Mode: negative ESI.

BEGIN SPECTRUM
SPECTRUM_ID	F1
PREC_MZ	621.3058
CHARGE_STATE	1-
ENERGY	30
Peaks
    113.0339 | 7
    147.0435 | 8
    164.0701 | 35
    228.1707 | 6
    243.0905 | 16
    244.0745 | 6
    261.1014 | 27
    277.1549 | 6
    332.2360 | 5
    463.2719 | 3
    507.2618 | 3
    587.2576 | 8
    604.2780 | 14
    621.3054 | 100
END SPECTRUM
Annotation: Neutral losses: NH3 to 604.2780. Candidate ion formulas, none certain: C37H41N4O5- (97% of fragment height). Retention time: 6.5 min.

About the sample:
Sample origin: Homo sapiens
MS platform: Thermo Q Exactive Plus Orbitrap
Method: HILIC, negative mode
Material: jejunum lumen supernatant
Time: time point 3
Run details: factor: Time point 3
Study: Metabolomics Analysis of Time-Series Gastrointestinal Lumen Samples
